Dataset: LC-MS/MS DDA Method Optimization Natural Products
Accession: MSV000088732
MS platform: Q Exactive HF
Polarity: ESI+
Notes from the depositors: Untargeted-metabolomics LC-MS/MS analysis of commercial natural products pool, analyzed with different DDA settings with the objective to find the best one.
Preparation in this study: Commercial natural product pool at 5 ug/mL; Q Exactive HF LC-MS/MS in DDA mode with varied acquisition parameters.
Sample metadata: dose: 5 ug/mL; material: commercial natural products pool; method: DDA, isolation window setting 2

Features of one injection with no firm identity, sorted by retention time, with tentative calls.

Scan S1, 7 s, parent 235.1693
57.071 = 369 "C4H9+" | 161.081 = 95 | 179.107 = 319 "C11H15O2+ loss of C4H8" | 186.857 = 61 | 212.028 = 92 | 224.266 = 72 | 228.024 = 125 | 229.020 = 68 | 235.169 = 999 "C15H23O2+ precursor"
ID: Tentatively 3,5-Ditert-butyl-4-hydroxybenzaldehyde, CC(C)(C)c1cc(C=O)cc(C(C)(C)C)c1O (C15H22O2, [M+H]+). Estimated probability 0.53.
Possible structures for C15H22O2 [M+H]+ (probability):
  53% 3,5-Ditert-butyl-4-hydroxybenzaldehyde, CC(C)(C)c1cc(C=O)cc(C(C)(C)C)c1O
  6% 3,5-Di-tert-butylsalicylaldehyde, CC(C)(C)c1cc(C=O)c(O)c(C(C)(C)C)c1
  41% something else

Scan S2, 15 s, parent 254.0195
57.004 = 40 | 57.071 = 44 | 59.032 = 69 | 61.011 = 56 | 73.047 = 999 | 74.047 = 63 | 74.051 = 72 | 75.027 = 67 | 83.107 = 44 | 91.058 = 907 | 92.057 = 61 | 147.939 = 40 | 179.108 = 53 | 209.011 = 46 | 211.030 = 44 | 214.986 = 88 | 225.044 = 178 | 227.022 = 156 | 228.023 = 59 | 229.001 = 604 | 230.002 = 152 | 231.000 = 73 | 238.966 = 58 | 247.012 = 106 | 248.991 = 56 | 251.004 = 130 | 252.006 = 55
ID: Likely metal adduct ion. Estimated probability 0.94.

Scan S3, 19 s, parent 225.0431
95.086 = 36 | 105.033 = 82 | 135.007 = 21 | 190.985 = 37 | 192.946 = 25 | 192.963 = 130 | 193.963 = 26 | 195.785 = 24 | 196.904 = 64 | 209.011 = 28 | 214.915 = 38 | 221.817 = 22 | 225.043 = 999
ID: Likely inorganic or metal-containing ion. Estimated probability 0.65.

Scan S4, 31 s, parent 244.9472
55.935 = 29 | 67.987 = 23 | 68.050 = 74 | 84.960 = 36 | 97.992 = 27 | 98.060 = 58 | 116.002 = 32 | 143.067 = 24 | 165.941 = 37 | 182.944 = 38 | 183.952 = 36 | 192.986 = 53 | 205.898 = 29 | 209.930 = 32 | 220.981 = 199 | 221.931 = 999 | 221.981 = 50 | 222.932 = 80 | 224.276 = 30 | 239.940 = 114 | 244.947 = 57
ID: Likely inorganic or metal-containing ion. Estimated probability 0.80.

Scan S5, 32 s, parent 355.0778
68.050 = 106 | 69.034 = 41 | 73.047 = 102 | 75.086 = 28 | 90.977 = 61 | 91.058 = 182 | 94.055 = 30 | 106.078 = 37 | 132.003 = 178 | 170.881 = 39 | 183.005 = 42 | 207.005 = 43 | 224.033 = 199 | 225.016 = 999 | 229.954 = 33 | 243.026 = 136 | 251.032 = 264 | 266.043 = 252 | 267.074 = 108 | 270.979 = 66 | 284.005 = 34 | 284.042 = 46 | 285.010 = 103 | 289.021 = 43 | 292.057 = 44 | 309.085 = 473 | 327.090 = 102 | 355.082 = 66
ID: Formula candidates: C15H19N2O4S2+ (score 0.13, explains 63%).

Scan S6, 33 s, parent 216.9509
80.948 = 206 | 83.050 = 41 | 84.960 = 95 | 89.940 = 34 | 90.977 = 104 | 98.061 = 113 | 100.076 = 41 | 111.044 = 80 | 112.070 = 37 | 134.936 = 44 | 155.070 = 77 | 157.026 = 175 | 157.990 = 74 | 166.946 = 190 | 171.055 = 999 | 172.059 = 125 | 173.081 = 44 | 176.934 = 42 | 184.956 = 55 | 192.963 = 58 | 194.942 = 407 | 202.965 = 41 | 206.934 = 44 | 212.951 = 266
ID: Not annotated.

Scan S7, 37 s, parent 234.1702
57.071 = 106 "C4H9+" | 58.066 = 47 "C3H8N+" | 61.061 = 51 | 73.029 = 111 "C3H5O2+" | 172.132 = 95 | 179.107 = 83 | 196.920 = 80 | 202.144 = 637 "C10H20NO3+ loss of CH4O" | 211.928 = 55 | 214.931 = 118 | 224.267 = 70 | 224.899 = 110 | 234.170 = 999 "C11H24NO4+ precursor"
ID: Ion formula probably C11H24NO4+. This spectrum alone may not be enough to confirm it. Estimated probability 0.83.

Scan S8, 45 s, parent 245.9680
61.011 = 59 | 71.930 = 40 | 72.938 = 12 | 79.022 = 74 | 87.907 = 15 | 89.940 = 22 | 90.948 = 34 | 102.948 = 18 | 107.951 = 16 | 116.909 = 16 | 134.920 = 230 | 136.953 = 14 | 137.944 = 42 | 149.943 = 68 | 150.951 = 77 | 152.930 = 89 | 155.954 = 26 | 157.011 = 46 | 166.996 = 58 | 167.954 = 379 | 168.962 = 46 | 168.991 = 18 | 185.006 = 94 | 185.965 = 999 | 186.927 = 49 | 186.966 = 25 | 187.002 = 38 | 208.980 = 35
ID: Likely inorganic or metal-containing ion. Estimated probability 0.80.

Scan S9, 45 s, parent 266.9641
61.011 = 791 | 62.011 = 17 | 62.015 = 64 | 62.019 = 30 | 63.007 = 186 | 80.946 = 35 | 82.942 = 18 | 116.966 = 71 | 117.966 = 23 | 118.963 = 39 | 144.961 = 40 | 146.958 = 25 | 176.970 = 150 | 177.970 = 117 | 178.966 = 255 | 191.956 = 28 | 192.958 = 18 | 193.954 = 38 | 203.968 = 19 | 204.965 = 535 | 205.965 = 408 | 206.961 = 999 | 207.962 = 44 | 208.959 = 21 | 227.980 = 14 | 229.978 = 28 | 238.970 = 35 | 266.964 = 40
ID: Likely inorganic or metal-containing ion. Estimated probability 0.80.

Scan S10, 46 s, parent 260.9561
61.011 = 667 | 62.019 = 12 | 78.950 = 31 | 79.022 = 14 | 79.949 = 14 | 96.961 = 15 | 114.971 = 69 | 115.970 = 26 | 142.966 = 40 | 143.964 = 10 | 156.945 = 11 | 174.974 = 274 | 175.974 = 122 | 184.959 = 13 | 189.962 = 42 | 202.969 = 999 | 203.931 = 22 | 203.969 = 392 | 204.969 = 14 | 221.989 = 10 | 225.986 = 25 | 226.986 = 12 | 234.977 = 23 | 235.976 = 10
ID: Likely inorganic or metal-containing ion. Estimated probability 0.80.

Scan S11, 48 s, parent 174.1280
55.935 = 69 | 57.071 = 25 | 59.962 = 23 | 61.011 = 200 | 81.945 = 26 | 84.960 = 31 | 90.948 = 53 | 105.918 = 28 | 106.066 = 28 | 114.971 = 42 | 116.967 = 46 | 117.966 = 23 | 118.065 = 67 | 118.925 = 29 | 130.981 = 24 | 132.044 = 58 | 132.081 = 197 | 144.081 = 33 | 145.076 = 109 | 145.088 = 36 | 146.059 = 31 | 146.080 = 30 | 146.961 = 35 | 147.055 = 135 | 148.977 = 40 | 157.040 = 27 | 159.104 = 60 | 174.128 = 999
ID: Tentatively 2,2,4-Trimethyl-1,2-dihydroquinoline, CC1=CC(C)(C)Nc2ccccc21 (C12H15N, [M+H]+).

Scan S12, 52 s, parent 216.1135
61.011 = 103 | 64.063 = 15 | 74.097 = 22 | 98.060 = 26 | 157.011 = 357 | 164.967 = 35 | 171.055 = 999 "C10H7N2O+ loss of C2H7N" | 172.059 = 70 | 192.947 = 37 | 192.964 = 86 | 192.981 = 21 | 193.948 = 25 | 205.002 = 38 | 210.955 = 26 | 216.114 = 59 "C12H14N3O+ precursor"
ID: Ion formula probably C12H14N3O+. Estimated probability 0.58.

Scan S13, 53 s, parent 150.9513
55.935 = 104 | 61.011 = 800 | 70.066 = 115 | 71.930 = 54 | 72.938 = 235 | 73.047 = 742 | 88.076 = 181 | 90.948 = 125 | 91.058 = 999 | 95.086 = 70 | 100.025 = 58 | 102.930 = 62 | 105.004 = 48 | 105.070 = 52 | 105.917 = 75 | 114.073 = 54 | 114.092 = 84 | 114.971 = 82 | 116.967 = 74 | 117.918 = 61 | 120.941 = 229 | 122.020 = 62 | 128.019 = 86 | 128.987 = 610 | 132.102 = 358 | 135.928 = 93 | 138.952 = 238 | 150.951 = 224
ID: Losses from the precursor: CH2O to 120.941.

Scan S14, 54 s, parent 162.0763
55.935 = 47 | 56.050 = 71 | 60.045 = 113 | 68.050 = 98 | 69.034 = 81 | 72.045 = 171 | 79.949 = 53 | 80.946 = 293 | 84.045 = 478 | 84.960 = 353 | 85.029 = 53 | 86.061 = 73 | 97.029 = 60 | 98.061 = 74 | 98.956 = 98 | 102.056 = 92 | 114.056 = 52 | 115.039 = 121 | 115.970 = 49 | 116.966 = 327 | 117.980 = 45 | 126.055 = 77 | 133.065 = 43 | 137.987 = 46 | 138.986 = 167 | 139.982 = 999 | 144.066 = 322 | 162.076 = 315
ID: Ion formula C6H12NO4+; adduct and structure open. Some main peaks are unassigned, so the spectrum may be mixed.

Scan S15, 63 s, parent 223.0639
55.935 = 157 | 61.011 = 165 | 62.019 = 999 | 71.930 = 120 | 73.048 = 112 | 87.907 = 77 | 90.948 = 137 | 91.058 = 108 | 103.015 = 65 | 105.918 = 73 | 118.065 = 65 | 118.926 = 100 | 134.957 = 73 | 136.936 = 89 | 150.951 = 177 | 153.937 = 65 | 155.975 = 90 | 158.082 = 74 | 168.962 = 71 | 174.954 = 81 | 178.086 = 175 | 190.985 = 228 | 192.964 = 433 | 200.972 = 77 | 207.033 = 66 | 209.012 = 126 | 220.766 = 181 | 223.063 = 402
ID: Losses from the precursor: C6H10O5 to 61.011. By mass alone: 118.065 C8H8N+.

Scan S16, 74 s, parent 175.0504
52.060 = 18 | 59.050 = 24 | 61.011 = 44 | 118.065 = 51 | 119.087 = 22 | 125.003 = 24 | 126.955 = 53 | 128.987 = 33 | 129.986 = 21 | 130.065 = 19 | 132.044 = 88 "C8H6NO+ loss of HNCO" | 132.081 = 111 | 144.081 = 24 | 144.965 = 28 | 147.055 = 287 "C8H7N2O+ loss of CO" | 152.002 = 29 | 157.040 = 54 "C9H5N2O+ loss of H2O" | 159.104 = 39 | 175.050 = 999 "C9H7N2O2+ precursor"
ID: Tentatively Toluene diisocyanate, Cc1ccc(N=C=O)cc1N=C=O (C9H6N2O2, [M+H]+). Estimated probability 0.61.
Possible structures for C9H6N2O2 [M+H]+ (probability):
  61% Toluene diisocyanate, Cc1ccc(N=C=O)cc1N=C=O
  16% toluene 2,6-diisocyanate, Cc1c(N=C=O)cccc1N=C=O
  23% something else

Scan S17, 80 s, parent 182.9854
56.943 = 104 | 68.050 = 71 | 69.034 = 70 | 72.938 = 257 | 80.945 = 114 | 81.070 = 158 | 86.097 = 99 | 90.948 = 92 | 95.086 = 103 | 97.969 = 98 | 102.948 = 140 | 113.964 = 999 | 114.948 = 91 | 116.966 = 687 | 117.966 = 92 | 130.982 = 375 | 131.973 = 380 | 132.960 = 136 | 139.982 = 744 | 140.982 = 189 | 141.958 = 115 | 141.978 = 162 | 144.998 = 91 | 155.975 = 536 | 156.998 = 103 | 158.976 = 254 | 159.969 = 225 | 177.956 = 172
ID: Likely inorganic or metal-containing ion. Estimated probability 0.80.

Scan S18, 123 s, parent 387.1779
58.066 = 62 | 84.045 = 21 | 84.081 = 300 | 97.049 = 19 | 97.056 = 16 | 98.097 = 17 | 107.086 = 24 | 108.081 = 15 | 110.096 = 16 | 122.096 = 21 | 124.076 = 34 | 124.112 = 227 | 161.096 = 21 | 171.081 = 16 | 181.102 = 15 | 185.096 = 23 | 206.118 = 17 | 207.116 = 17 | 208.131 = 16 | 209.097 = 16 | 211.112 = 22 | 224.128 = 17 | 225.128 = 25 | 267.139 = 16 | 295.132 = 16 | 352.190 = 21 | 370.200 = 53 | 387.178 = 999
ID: By mass alone: 124.112 C8H14N+, 124.076 C7H10NO+, 122.096 C8H12N+, 110.096 C7H12N+, 108.081 C7H10N+, 107.086 C8H11+, 98.097 C6H12N+, 84.081 C5H10N+, 84.045 C4H6NO+. Commonly read as 84.081 (lysine or pipecolate immonium), though other structures fit.

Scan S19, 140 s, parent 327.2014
74.097 = 184 | 89.060 = 999 "C4H9O2+" | 133.086 = 334 "C6H13O3+" | 172.910 = 49 | 235.246 = 63 | 249.974 = 78 | 303.335 = 69 | 324.904 = 54
ID: Tentatively heptaethylene glycol, OCCOCCOCCOCCOCCOCCOCCO (C14H30O8, [M+H]+). Likely class: Organooxygen compounds. Estimated probability 0.66.
Possible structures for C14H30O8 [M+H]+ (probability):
  66% heptaethylene glycol, OCCOCCOCCOCCOCCOCCOCCO
  34% something else
